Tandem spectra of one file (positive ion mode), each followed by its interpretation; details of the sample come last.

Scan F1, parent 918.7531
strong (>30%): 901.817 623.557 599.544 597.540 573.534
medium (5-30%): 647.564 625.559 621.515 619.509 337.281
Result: Best ion formula, uncertain: C59H100NO6+. Class: Glycerolipids. Estimated probability 0.84. Retention time: 26.4 min.
Peaks: m/z 647.564 C44H73NO2+•; m/z 625.559 C45H71N+•; m/z 623.557 C46H71+; m/z 619.509 C42H67O3+; m/z 599.544 C43H69N+•; m/z 597.540 C44H69+

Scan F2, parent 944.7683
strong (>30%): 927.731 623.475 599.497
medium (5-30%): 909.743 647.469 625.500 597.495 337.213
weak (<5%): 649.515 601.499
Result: Ion formula C61H102NO6+; adduct and structure open. Much of the strong signal is not assigned to this ion. Retention time: 26.5 min.

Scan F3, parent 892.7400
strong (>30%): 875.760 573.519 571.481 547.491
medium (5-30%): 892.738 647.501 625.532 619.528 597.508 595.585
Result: Best ion formula, uncertain: C57H98NO6+. This scan alone may not settle the call. Estimated probability 0.78. Retention time: 26.5 min.
Peaks: m/z 892.738 precursor; m/z 647.501 C43H67O4+; m/z 619.528 C39H71O5+; m/z 597.508 C36H69O6+; m/z 547.491 C32H67O6+

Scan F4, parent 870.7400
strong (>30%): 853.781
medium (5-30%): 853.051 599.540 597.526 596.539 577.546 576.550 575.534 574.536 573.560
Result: Best ion formula, uncertain: C55H98NO6+. The selected precursor is its M+2 isotope peak. Retention time: 26.5 min.

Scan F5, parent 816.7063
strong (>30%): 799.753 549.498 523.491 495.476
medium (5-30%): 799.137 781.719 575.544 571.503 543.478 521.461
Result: Best ion formula, uncertain: C51H94NO6+. Retention time: 26.5 min.

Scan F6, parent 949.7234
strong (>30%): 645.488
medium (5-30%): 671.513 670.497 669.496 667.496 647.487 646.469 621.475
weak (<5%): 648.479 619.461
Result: Best ion formula, uncertain: C61H98NaO6+. Retention time: 26.6 min.
Peaks: m/z 671.513 C47H68NaO+; m/z 646.469 C44H63NaO2+•; m/z 645.488 C43H65O4+

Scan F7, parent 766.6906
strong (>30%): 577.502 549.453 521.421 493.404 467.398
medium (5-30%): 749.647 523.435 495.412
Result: Best ion formula, uncertain: C47H92NO6+. Much of the strong signal is not assigned to this ion. Retention time: 26.6 min.

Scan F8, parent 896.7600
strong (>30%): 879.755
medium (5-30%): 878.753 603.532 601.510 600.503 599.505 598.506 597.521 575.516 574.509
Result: Best ion formula, uncertain: C57H100NO6+. The selected precursor is its M+2 isotope peak. Retention time: 26.6 min.

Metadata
Source: Homo sapiens
Acquired on: LTQ Velos ETD
Clinical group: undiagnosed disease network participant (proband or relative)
Method: LC-MS/MS lipidomics positive mode
Material: blood plasma
Dataset: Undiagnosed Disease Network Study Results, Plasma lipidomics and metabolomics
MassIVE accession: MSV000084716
